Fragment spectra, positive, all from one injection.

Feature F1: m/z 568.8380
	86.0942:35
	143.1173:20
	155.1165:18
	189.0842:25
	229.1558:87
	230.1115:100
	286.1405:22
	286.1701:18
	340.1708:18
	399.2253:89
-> Unknown. RT 154 s.

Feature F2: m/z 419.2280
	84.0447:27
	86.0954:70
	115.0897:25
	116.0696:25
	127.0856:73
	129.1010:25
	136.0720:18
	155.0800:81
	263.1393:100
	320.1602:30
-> C21H31N4O5+; most likely C21H30N4O5 as [M+H]+. No structure assigned. This scan alone may not settle the call. Estimated probability 0.72. RT 154 s.
Assigned peaks: 320.1602 C16H22N3O4+ loss of C5H9NO; 263.1393 C14H19N2O3+; 136.0720 C3H10N3O3+; 127.0856 C6H11N2O+; 84.0447 C4H6NO+

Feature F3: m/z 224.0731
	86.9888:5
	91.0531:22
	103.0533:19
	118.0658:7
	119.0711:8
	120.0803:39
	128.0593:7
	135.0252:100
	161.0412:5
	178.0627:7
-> The ion is C11H14NO2S+. This scan alone may not settle the call. RT 155 s.

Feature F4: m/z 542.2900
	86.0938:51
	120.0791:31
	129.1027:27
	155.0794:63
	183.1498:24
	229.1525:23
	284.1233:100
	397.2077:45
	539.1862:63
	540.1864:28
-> By mass alone: 129.1027 C6H13N2O+. RT 156 s.

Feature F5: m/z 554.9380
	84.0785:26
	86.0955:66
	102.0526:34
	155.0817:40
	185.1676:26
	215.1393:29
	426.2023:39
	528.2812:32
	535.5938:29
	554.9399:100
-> By mass alone: 86.0955 C5H12N+. Possible markers: 86.0955 (leucine or isoleucine immonium). RT 156 s.

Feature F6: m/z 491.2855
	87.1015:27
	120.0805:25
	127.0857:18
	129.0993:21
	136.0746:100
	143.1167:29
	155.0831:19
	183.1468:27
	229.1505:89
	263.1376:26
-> Tentative composition C25H39N4O6+. RT 156 s.

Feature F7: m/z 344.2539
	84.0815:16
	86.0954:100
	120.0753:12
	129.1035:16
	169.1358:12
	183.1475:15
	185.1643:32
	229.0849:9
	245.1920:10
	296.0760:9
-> The ion is C17H34N3O4+. This scan alone may not settle the call. Estimated probability 0.95. RT 158 s.
Assigned peaks: 185.1643 C10H21N2O+; 86.0954 C5H12N+; 84.0815 C5H10N+
Chance of each structure for C17H33N3O4 [M+H]+: 0.10 Leu-Val-Ile, CCC(C)C(NC(=O)C(NC(=O)C(N)CC(C)C)C(C)C)C(=O)O; 0.04 Ile-Val-Ile, CCC(C)C(N)C(=O)NC(C(=O)NC(C(=O)O)C(C)CC)C(C)C; 0.04 Ile-Ile-Val, CCC(C)C(N)C(=O)NC(C(=O)NC(C(=O)O)C(C)C)C(C)CC; 0.03 CCCC(N)C(=O)NC(C(=O)NC(C(=O)O)C(C)CC)C(C)CC (in silico); 0.79 something else

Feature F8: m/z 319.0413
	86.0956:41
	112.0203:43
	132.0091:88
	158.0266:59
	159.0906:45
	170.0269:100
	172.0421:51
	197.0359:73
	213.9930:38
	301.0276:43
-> Tentative composition C11H15N2O5S2+. This scan alone may not settle the call. Estimated probability 0.78. RT 160 s.
Assigned peaks: 213.9930 C8H6O5S+•; 172.0421 C7H10NO2S+; 170.0269 C7H8NO2S+; 158.0266 C6H8NO2S+; 86.0956 C5H12N+

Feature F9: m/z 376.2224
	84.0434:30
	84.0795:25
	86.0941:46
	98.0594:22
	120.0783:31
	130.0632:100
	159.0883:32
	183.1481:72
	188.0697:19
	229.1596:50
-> C20H30N3O4+; most likely C20H29N3O4 as [M+H]+. No structure assigned. This scan alone may not settle the call. Estimated probability 0.73. RT 161 s.
Assigned peaks: 229.1596 C16H21O+; 188.0697 C11H10NO2+; 183.1481 C10H19N2O+; 98.0594 C5H8NO+; 84.0434 C4H6NO+

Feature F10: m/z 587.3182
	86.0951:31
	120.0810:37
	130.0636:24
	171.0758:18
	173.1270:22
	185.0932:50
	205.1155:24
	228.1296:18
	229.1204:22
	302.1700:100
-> C29H43N6O7+; most likely C29H42N6O7 as [M+H]+. No structure assigned. Class: Polypeptides. This scan alone may not settle the call. Estimated probability 0.86. RT 161 s.
Assigned peaks: 302.1700 C13H24N3O5+; 229.1204 C11H13N6+; 228.1296 C5H18N5O5+; 171.0758 C7H11N2O3+; 120.0810 C8H10N+

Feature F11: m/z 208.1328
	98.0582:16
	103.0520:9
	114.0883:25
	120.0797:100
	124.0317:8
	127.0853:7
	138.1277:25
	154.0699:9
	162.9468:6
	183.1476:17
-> The ion is C12H18NO2+. This scan alone may not settle the call. RT 163 s.

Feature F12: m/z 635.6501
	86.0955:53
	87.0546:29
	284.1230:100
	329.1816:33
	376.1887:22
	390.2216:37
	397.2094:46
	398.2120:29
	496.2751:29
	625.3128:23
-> By mass alone: 87.0546 C3H7N2O+, 86.0955 C5H12N+. Possible markers: 86.0955 (leucine or isoleucine immonium). RT 168 s.

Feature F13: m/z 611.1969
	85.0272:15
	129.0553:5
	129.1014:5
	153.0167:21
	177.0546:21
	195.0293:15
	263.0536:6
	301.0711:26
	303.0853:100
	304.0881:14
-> [M+H]+ of C28H34O15; a weak lead is Hesperidin, COc1ccc(C2CC(=O)c3c(O)cc(OC4OC(COC5OC(C)C(O)C(O)C5O)C(O)C(O)C4O)cc3O2)cc1O or something close to it. Estimated probability 0.51. RT 170 s.
Assigned peaks: 303.0853 C16H15O6+; 301.0711 C16H13O6+; 263.0536 C13H11O6+; 195.0293 C9H7O5+; 177.0546 C10H9O3+; 129.0553 C6H9O3+
Chance of each structure for C28H34O15 [M+H]+: 0.51 Hesperidin, COc1ccc(C2CC(=O)c3c(O)cc(OC4OC(COC5OC(C)C(O)C(O)C5O)C(O)C(O)C4O)cc3O2)cc1O; 0.15 Neohesperidin, COc1ccc(C2CC(=O)c3c(O)cc(OC4OC(CO)C(O)C(O)C4OC4OC(C)C(O)C(O)C4O)cc3O2)cc1O; 0.34 something else

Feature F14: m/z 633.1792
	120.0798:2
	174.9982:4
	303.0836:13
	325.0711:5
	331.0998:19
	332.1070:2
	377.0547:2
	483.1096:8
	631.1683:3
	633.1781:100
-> By mass alone: 120.0798 C8H10N+. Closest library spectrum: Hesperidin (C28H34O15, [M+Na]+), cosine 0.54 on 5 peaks; too weak to name it. RT 171 s.

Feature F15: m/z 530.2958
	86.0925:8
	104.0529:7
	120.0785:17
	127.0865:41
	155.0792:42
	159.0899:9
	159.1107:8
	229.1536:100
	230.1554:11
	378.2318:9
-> Tentative composition C27H40N5O6+. This scan alone may not settle the call. Estimated probability 0.77. RT 171 s.
Assigned peaks: 155.0792 C5H9N5O+•; 127.0865 C6H11N2O+
Chance of each structure for C27H39N5O6 [M+H]+: 0.11 CCC(C)C(NC(=O)C1CCCN1C(=O)C(Cc1ccccc1)NC(=O)C1CCCN1C(=O)CN)C(=O)O; 0.06 CC(C)CC(NC(=O)C1CCCN1C(=O)C(Cc1ccccc1)NC(=O)C1CCCN1C(=O)CN)C(=O)O; 0.83 something else

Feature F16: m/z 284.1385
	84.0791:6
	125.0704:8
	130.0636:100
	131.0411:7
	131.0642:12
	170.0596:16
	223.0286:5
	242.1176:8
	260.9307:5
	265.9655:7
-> The ion is C16H18N3O2+. RT 174 s.

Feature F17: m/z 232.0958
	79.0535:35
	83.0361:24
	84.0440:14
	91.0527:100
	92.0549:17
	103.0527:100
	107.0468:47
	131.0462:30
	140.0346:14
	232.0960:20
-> The ion is C13H14NO3+. This scan alone may not settle the call. RT 174 s.

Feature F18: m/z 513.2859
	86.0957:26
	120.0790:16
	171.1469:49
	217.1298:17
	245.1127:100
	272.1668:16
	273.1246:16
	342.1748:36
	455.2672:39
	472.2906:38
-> By mass alone: 86.0957 C5H12N+. Possible markers: 86.0957 (leucine or isoleucine immonium). RT 174 s.

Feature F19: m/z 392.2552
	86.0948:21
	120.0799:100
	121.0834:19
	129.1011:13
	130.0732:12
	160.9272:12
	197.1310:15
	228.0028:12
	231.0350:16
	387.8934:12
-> The ion is C21H34N3O4+. RT 177 s.

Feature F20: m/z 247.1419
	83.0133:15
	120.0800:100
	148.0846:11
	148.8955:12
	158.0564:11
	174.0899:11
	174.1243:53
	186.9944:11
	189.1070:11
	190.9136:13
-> By mass alone: 120.0800 C8H10N+, 83.0133 C4H3O2+. Possible markers: 120.0800 (phenylalanine immonium). RT 183 s.

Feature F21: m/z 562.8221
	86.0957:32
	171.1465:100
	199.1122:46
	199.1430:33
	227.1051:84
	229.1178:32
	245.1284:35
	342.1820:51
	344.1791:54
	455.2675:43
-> By mass alone: 86.0957 C5H12N+. Possible markers: 86.0957 (leucine or isoleucine immonium). RT 186 s.

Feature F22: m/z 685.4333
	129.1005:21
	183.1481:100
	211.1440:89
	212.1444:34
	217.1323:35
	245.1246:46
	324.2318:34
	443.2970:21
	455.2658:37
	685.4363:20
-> Tentative composition C36H57N6O7+. This scan alone may not settle the call. Estimated probability 0.79. RT 198 s.
Assigned peaks: 685.4363 C36H57N6O7+ (precursor); 455.2658 C25H35N4O4+; 324.2318 C22H30NO+; 245.1246 C9H17N4O4+; 211.1440 C11H19N2O2+
Chance of each structure for C36H56N6O7 [M+H]+: 0.13 CCC(C)C(NC(=O)C(NC(=O)C1CCCN1C(=O)C(Cc1ccccc1)NC(=O)C1CCCN1)C(C)CC)C(=O)NC(C(=O)O)C(C)C; 0.04 CCC(C)C(N)C(=O)N1CCCC1C(=O)NC(Cc1ccccc1)C(=O)N1CCCC1C(=O)NC(CC(C)C)C(=O)NC(C(=O)O)C(C)C (in silico); 0.83 something else

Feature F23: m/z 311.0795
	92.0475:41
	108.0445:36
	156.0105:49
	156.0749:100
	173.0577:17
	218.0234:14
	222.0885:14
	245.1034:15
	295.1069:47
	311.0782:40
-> The ion is C12H15N4O4S+. RT 201 s.

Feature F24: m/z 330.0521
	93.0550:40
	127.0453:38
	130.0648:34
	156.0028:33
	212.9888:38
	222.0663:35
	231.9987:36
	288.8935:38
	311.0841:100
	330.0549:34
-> By mass alone: 130.0648 C9H8N+, 93.0550 C3H9O3+. Possible markers: 130.0648 (indole methylene). RT 205 s.

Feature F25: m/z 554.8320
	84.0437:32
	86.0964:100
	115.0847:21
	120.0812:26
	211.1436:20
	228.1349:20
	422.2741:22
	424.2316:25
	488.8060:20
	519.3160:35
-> By mass alone: 120.0812 C8H10N+, 86.0964 C5H12N+, 84.0437 C4H6NO+. Possible markers: 120.0812 (phenylalanine immonium), 86.0964 (leucine or isoleucine immonium), 84.0437 (glutamate or glutamine fragment). RT 208 s.

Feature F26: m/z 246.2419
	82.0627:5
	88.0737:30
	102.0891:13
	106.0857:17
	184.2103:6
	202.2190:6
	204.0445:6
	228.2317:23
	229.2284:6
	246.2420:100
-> Tentative composition C14H32NO2+. RT 218 s.

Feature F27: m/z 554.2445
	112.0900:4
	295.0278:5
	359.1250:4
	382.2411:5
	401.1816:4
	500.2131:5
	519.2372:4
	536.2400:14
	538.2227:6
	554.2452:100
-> Losses from the precursor: 3 H2O to 500.2131. RT 236 s.

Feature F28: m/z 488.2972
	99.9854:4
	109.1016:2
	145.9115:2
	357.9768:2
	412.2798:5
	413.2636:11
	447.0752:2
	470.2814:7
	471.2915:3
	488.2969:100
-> [M+Na]+ of C26H43NO6; a weak lead is glycocholic acid, CC(CCC(=O)NCC(=O)O)C1CCC2C3C(O)CC4CC(O)CCC4(C)C3CC(O)C12C or something close to it. RT 253 s.

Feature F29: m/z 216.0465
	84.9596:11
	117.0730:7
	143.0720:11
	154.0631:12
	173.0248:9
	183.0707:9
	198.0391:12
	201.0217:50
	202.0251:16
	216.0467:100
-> Tentative composition C12H10NOS+. This scan alone may not settle the call. RT 259 s.

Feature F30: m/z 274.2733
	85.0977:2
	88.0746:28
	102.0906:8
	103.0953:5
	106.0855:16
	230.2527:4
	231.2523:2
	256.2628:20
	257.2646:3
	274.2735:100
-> The ion is C16H36NO2+. Estimated probability 1.00. RT 261 s.
Assigned peaks: 274.2735 C16H36NO2+ (precursor); 256.2628 C16H34NO+ loss of H2O; 106.0855 C4H12NO2+; 102.0906 C5H12NO+

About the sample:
Mass spectrometer: maXis
Method: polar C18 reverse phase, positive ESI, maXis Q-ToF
Strain: Parabacteroides goldsteinii CC87F
Medium: fecal culture medium with bile salts
Time: 72 h anaerobic incubation
Run type: medium control
Extract: methanol
Data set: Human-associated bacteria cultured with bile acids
